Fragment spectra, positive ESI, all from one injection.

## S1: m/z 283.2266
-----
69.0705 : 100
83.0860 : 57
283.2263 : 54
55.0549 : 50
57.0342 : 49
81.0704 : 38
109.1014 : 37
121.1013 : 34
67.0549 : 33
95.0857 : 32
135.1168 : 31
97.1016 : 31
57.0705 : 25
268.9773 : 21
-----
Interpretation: Likely formula C17H32O4 ([M+H-H2O]+, ion C17H31O3+). Retention time: 601 s.
Peak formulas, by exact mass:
m/z 283.2263 C17H31O3+ (precursor)
m/z 135.1168 C10H15+
m/z 121.1013 C9H13+
m/z 109.1014 C8H13+
m/z 97.1016 C7H13+
m/z 95.0857 C7H11+
m/z 83.0860 C6H11+
m/z 81.0704 C6H9+
m/z 69.0705 C5H9+
m/z 67.0549 C5H7+
m/z 57.0705 C4H9+
m/z 57.0342 C3H5O+
m/z 55.0549 C4H7+

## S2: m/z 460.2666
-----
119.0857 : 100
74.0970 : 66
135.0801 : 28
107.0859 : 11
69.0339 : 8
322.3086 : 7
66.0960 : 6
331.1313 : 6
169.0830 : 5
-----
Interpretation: By mass alone: 119.0857 C9H11+, 107.0859 C8H11+, 74.0970 C4H12N+, 69.0339 C4H5O+. Retention time: 603 s.

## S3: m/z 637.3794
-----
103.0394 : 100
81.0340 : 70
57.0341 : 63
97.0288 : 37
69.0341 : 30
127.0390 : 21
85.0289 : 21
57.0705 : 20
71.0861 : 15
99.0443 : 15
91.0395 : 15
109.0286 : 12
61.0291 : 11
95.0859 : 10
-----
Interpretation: Tentative composition C31H57O13+. Retention time: 610 s.
Peak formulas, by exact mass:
m/z 127.0390 C6H7O3+
m/z 109.0286 C6H5O2+
m/z 103.0394 C4H7O3+
m/z 99.0443 C5H7O2+
m/z 97.0288 C5H5O2+
m/z 95.0859 C7H11+
m/z 91.0395 C3H7O3+
m/z 85.0289 C4H5O2+
m/z 81.0340 C5H5O+
m/z 71.0861 C5H11+
m/z 69.0341 C4H5O+
m/z 61.0291 C2H5O2+
m/z 57.0705 C4H9+
m/z 57.0341 C3H5O+

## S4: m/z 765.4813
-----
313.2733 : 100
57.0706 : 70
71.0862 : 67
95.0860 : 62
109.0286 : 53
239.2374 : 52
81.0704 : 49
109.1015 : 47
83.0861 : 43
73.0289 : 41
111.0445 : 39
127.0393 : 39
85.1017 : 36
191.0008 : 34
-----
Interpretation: By mass alone: 127.0393 C6H7O3+, 111.0445 C6H7O2+, 109.1015 C8H13+, 109.0286 C6H5O2+, 95.0860 C7H11+, 85.1017 C6H13+, 83.0861 C6H11+, 81.0704 C6H9+, 73.0289 C3H5O2+, 71.0862 C5H11+. Retention time: 617 s.

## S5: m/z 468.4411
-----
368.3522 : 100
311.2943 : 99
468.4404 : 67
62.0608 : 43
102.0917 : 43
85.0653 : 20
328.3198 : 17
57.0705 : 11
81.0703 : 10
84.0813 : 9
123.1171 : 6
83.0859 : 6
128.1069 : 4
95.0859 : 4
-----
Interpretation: Likely CCCCCCCCCCCCCCCCCC(=O)OCCN1C(C)(C)CC(O)CC1(C)C or a close isomer (C29H57NO3, [M+H]+). Class: Fatty Acyls. Retention time: 633 s.
Peak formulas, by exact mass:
m/z 468.4404 C29H58NO3+ (precursor)
m/z 368.3522 C23H46NO2+
m/z 311.2943 C20H39O2+
m/z 128.1069 C7H14NO+
m/z 123.1171 C9H15+
m/z 102.0917 C5H12NO+
m/z 85.0653 C5H9O+
m/z 84.0813 C5H10N+
m/z 83.0859 C6H11+
m/z 81.0703 C6H9+
m/z 62.0608 C2H8NO+
m/z 57.0705 C4H9+
Chance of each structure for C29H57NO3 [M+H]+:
CCCCCCCCCCCCCCCCCC(=O)OCCN1C(C)(C)CC(O)CC1(C)C, p=72%
something else, p=28%

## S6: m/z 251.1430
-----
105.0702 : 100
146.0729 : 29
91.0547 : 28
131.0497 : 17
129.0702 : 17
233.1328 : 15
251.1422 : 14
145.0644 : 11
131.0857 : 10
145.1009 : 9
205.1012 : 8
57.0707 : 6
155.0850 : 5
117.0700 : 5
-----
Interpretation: Likely formula C18H18O ([M+H]+, ion C18H19O+). Retention time: 633 s.
Peak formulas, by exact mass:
m/z 251.1422 C18H19O+ (precursor)
m/z 233.1328 C18H17+ (H2O lost)
m/z 205.1012 C16H13+ (C2H6O lost)
m/z 155.0850 C12H11+ (C6H8O lost)
m/z 146.0729 C10H10O+•
m/z 145.1009 C11H13+
m/z 145.0644 C10H9O+
m/z 131.0857 C10H11+
m/z 131.0497 C9H7O+
m/z 129.0702 C10H9+
m/z 117.0700 C9H9+
m/z 105.0702 C8H9+
m/z 91.0547 C7H7+
m/z 57.0707 C4H9+

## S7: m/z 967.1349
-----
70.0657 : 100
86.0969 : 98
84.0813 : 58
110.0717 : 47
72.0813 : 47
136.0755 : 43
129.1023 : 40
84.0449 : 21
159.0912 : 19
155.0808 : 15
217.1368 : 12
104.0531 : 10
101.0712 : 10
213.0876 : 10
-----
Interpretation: By mass alone: 136.0755 C8H10NO+, 129.1023 C6H13N2O+, 110.0717 C5H8N3+, 101.0712 C4H9N2O+, 86.0969 C5H12N+, 84.0813 C5H10N+, 84.0449 C4H6NO+, 72.0813 C4H10N+, 70.0657 C4H8N+. Possible markers: 136.0755 (tyrosine immonium), 110.0717 (histidine immonium), 86.0969 (leucine or isoleucine immonium). Retention time: 634 s.

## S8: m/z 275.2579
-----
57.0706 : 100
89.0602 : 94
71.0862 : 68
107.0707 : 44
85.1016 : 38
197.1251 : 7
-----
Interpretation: Tentatively 2-(2-dodecoxyethoxy)ethanol, CCCCCCCCCCCCOCCOCCO or a related isomer (C16H34O3, [M+H]+). Retention time: 662 s.
Peak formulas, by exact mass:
m/z 107.0707 C4H11O3+
m/z 85.1016 C6H13+
m/z 71.0862 C5H11+
m/z 57.0706 C4H9+
Chance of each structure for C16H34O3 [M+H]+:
2-(2-dodecoxyethoxy)ethanol, CCCCCCCCCCCCOCCOCCO, p=45%
something else, p=55%

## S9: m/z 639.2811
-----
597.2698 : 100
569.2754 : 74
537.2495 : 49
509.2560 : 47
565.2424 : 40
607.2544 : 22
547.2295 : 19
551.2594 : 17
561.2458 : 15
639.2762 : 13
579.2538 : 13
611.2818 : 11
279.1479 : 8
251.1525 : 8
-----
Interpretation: Composition C36H39N4O7+; not identified further. Retention time: 668 s.

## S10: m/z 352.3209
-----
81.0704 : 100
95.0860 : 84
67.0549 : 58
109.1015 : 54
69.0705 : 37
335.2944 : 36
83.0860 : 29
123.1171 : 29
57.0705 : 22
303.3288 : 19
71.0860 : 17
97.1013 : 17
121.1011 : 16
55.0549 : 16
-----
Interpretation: Likely formula C22H38O2 ([M+NH4]+, ion C22H42NO2+). Retention time: 672 s.
Peak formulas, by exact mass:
m/z 335.2944 C22H39O2+ (NH3 lost)
m/z 123.1171 C9H15+
m/z 121.1011 C9H13+
m/z 109.1015 C8H13+
m/z 97.1013 C7H13+
m/z 95.0860 C7H11+
m/z 83.0860 C6H11+
m/z 81.0704 C6H9+
m/z 71.0860 C5H11+
m/z 69.0705 C5H9+
m/z 67.0549 C5H7+
m/z 57.0705 C4H9+
m/z 55.0549 C4H7+

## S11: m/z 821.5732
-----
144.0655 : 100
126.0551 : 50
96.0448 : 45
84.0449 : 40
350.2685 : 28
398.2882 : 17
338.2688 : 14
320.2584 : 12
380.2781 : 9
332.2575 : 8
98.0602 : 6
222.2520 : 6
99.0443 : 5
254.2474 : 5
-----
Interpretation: By mass alone: 144.0655 C6H10NO3+, 126.0551 C6H8NO2+, 99.0443 C5H7O2+, 98.0602 C5H8NO+, 96.0448 C5H6NO+, 84.0449 C4H6NO+. Possible markers: 84.0449 (glutamate or glutamine fragment). Retention time: 675 s.

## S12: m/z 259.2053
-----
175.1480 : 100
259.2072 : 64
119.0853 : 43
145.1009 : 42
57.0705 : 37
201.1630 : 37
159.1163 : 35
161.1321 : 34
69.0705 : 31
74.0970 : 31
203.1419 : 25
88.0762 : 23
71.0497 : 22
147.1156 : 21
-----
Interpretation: Likely formula C18H26O ([M+H]+, ion C18H27O+). Retention time: 675 s.
Peak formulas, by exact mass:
m/z 259.2072 C18H27O+ (precursor)
m/z 175.1480 C13H19+ (C5H8O lost)
m/z 161.1321 C12H17+ (C6H10O lost)
m/z 159.1163 C12H15+
m/z 145.1009 C11H13+
m/z 119.0853 C9H11+
m/z 71.0497 C4H7O+
m/z 69.0705 C5H9+
m/z 57.0705 C4H9+

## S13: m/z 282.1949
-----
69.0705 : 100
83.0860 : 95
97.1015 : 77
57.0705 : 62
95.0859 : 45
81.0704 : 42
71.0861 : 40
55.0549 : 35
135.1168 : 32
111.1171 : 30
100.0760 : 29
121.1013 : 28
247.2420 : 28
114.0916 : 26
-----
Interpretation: By mass alone: 135.1168 C10H15+, 121.1013 C9H13+, 111.1171 C8H15+, 97.1015 C7H13+, 95.0859 C7H11+, 83.0860 C6H11+, 81.0704 C6H9+, 71.0861 C5H11+, 69.0705 C5H9+. Retention time: 685 s.

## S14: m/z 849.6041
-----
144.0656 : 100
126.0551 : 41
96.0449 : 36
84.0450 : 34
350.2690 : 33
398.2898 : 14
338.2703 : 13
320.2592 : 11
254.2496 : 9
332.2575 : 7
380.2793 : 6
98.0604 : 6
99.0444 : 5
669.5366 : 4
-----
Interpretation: By mass alone: 144.0656 C6H10NO3+, 126.0551 C6H8NO2+, 99.0444 C5H7O2+, 98.0604 C5H8NO+, 96.0449 C5H6NO+, 84.0450 C4H6NO+. Possible markers: 84.0450 (glutamate or glutamine fragment). Retention time: 692 s.

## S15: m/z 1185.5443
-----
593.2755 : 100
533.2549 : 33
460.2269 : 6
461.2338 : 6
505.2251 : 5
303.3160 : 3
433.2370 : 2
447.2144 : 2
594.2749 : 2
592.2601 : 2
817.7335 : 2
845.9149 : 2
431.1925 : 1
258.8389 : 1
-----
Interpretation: Tentative composition C70H73N8O10+. Much of the strong signal is not assigned to this ion. Retention time: 694 s.

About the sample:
Sample origin: Synechococcus elongatus
Acquired on: Q Exactive HF
Preparation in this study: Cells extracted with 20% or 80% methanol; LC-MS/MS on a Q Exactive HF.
Sample: strain: PCC 7942; extract: 80% methanol; genotype: cutA deletion
Title: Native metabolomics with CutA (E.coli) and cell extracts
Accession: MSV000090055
